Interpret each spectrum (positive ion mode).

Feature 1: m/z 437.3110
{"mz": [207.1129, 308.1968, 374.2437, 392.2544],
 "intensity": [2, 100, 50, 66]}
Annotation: Ion formula probably C23H41N4O4+. Estimated probability 0.54. RT 10.8 min.
Annotated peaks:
- 308.1968 C16H26N3O3+ (C7H15NO lost)
- 374.2437 C21H32N3O3+ (C2H9NO lost)
- 392.2544 C21H34N3O4+ (C2H7N lost)

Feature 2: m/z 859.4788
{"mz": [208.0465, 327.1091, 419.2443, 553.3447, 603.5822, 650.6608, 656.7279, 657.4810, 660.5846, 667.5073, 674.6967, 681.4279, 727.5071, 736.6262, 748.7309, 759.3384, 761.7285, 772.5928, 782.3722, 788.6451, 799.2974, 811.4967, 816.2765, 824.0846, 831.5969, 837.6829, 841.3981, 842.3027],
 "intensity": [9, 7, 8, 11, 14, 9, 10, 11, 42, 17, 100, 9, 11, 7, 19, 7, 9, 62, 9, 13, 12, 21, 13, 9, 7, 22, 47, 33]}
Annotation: Ion formula probably C42H71N2O16+. Another ion of the same compound would help confirm this. Much of the strong signal is not assigned to this ion. RT 10.8 min.

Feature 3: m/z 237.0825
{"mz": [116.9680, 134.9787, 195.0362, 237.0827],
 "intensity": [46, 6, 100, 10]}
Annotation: Likely calcium adduct ion: CaC8H21O3S+. Estimated probability 0.93. RT 10.9 min.

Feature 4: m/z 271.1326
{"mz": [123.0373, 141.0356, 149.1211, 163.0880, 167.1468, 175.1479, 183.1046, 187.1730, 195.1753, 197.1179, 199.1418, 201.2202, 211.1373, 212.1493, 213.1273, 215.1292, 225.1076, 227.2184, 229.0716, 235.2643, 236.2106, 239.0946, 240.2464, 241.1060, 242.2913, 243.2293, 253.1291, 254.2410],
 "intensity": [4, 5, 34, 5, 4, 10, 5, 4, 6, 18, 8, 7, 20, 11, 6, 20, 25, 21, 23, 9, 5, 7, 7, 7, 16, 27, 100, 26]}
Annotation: Ion formula C17H19O3+; adduct and structure open. This scan alone may not settle the call. Much of the strong signal is not assigned to this ion. RT 11.0 min.

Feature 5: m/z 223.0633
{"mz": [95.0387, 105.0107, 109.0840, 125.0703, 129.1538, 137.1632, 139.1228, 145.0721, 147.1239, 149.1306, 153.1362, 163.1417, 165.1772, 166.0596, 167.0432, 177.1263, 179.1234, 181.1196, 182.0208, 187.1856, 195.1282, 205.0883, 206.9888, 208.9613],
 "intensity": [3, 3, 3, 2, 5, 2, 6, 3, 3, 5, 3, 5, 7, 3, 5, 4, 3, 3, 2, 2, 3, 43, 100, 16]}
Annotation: Reads as siloxane background ion. This scan alone may not settle the call. Estimated probability 0.93. RT 11.1 min.

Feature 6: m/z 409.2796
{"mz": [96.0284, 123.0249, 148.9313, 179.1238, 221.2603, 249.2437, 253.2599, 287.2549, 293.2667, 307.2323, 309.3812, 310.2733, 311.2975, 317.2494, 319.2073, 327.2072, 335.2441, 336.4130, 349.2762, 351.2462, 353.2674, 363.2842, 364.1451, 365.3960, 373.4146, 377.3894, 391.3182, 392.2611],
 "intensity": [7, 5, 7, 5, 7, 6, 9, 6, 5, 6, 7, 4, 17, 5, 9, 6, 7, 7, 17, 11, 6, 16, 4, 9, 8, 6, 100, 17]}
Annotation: Ion formula probably C21H37N4O4+. Another ion of the same compound would help confirm this. Much of the strong signal is not assigned to this ion. RT 11.1 min.

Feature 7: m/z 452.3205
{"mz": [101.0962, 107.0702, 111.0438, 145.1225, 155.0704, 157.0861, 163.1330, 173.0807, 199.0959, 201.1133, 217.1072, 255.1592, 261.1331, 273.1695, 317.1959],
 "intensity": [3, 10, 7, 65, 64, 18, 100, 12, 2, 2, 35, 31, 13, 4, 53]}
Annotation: [M+NH4]+ of C22H42O8, probably Bis[2-(2-butoxyethoxy)ethyl] hexandioate, CCCCOCCOCCOC(=O)CCCCC(=O)OCCOCCOCCCC. Estimated probability 0.72. RT 11.2 min.
Chance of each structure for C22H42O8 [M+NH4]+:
- Bis[2-(2-butoxyethoxy)ethyl] hexandioate, CCCCOCCOCCOC(=O)CCCCC(=O)OCCOCCOCCCC 0.72
- bis[2-[2-(2-methylpropoxy)ethoxy]ethyl] hexanedioate, CC(C)COCCOCCOC(=O)CCCCC(=O)OCCOCCOCC(C)C 0.07
- bis[2-(2-butoxyethoxy)ethyl] 3-methylpentanedioate, CCCCOCCOCCOC(=O)CC(C)CC(=O)OCCOCCOCCCC 0.03
- not listed 0.18
Annotated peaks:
- 107.0702 C4H11O3+
- 111.0438 C6H7O2+
- 145.1225 C8H17O2+
- 155.0704 C8H11O3+
- 157.0861 C8H13O3+
- 163.1330 C8H19O3+
- 173.0807 C8H13O4+
- 217.1072 C10H17O5+

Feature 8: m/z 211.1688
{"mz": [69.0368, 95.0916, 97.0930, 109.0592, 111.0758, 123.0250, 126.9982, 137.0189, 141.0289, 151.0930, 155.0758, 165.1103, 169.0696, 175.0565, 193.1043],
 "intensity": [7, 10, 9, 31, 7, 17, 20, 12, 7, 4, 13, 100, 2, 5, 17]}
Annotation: Ion formula C13H23O2+; adduct and structure open. This scan alone may not settle the call. Much of the strong signal is not assigned to this ion. RT 11.3 min.

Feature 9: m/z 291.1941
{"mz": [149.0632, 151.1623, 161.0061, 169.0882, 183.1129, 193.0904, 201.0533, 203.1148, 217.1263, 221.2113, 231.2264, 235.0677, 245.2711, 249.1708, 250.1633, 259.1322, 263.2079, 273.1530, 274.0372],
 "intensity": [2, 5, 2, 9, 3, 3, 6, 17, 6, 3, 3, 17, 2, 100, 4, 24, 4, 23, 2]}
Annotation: Ion formula C18H27O3+; adduct and structure open. This scan alone may not settle the call. Much of the strong signal is not assigned to this ion. RT 11.4 min.

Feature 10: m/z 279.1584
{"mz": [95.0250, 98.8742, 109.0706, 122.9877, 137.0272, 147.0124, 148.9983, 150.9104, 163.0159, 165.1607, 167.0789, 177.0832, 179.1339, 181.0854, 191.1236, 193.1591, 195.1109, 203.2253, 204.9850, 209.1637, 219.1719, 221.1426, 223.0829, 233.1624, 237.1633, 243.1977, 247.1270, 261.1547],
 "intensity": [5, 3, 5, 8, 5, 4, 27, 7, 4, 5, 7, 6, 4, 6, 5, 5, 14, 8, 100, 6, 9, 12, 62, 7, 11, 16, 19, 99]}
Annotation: Ion formula C16H23O4+; adduct and structure open. This scan alone may not settle the call. Much of the strong signal is not assigned to this ion. RT 11.5 min.

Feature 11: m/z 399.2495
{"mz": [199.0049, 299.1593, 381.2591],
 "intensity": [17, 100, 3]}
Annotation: Ion formula probably C18H40O7P+. RT 11.5 min.

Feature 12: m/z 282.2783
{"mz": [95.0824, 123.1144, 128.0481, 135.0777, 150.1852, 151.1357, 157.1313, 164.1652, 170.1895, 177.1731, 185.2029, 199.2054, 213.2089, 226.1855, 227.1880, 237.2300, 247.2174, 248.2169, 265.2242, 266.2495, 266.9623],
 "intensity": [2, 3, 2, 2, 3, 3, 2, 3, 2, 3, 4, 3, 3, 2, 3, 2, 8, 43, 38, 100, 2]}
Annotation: Ion formula probably C18H36NO+. RT 11.6 min.

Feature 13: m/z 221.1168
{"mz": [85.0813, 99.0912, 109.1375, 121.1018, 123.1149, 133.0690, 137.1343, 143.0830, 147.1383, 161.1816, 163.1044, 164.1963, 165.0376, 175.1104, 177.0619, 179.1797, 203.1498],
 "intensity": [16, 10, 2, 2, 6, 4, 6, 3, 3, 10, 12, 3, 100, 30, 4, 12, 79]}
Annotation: Ion formula C13H17O3+; adduct and structure open. This scan alone may not settle the call. Much of the strong signal is not assigned to this ion. RT 11.6 min.

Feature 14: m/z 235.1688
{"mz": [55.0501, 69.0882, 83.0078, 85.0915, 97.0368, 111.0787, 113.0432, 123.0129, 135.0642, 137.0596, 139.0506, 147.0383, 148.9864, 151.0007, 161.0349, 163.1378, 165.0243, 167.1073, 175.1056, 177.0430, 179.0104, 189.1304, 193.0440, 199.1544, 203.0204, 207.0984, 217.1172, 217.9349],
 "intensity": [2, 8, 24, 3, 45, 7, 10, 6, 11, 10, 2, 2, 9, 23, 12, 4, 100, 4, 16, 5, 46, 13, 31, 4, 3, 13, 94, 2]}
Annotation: Ion formula C15H23O2+; adduct and structure open. This scan alone may not settle the call. Much of the strong signal is not assigned to this ion. RT 11.7 min.

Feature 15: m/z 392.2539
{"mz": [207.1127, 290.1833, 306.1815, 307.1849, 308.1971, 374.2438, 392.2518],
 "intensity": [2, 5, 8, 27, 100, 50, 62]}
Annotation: Losses from the precursor: H2O to 374.2438. Formula candidates: C21H34N3O4+ 0.73. Top candidate: [M+H]+ of C21H33N3O4. Under C21H34N3O4+: fragment formulas: 374.2438 C21H32N3O3+, 308.1971 C16H26N3O3+, 306.1815 C16H24N3O3+. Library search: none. RT 11.8 min.

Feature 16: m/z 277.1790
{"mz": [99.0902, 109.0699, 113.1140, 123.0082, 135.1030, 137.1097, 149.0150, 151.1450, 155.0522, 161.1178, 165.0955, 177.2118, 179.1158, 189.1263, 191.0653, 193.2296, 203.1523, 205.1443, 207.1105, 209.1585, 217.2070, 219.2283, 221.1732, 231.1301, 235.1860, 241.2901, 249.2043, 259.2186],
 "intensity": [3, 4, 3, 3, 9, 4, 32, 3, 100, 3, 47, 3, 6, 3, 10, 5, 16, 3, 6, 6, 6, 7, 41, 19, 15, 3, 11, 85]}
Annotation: Ion formula C17H25O3+; adduct and structure open. This scan alone may not settle the call. Much of the strong signal is not assigned to this ion. RT 11.8 min.

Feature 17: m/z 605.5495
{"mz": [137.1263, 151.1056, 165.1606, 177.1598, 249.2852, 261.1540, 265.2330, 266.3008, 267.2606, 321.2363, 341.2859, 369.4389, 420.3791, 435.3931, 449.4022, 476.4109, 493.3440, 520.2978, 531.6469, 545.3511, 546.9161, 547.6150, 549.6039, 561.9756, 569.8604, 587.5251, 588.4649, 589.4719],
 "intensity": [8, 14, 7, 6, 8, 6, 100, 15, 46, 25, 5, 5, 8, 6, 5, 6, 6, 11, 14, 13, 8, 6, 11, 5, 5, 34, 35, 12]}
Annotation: Ion formula C39H73O4+; adduct and structure open. This scan alone may not settle the call. RT 11.8 min.

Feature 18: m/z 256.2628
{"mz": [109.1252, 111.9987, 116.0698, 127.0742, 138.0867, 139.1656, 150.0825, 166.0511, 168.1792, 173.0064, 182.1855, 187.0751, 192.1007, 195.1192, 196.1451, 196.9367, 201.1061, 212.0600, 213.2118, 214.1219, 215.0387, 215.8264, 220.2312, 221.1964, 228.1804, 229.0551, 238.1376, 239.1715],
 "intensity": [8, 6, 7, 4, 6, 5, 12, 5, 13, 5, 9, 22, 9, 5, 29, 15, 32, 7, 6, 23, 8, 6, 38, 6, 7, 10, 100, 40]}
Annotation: Ion formula probably C16H34NO+. Much of the strong signal is not assigned to this ion. RT 11.9 min.

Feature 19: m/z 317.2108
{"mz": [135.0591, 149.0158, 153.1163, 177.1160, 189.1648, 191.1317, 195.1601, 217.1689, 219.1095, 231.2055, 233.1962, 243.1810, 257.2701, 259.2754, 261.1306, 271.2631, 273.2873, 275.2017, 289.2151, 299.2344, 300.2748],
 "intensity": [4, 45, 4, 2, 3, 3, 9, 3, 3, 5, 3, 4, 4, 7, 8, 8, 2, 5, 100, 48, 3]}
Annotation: Ion formula probably C20H29O3+. Estimated probability 0.76. RT 12.0 min.
Chance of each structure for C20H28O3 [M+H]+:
- CC(C)C1CCC23CC4C(C)C(=O)C5OC54C2(C)CC(=O)C13C 0.10
- not listed 0.90
Annotated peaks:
- 275.2017 C18H27O2+ (C2H2O lost)
- 289.2151 C19H29O2+ (CO lost)

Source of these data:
Organism or sample type: Homo sapiens
Acquired on: LTQ Orbitrap Velos
Treatment: icMERS-CoV infection
Time: 0 hours
Method: lipidomics, positive mode
Material: Calu-3 2B4 cells
Data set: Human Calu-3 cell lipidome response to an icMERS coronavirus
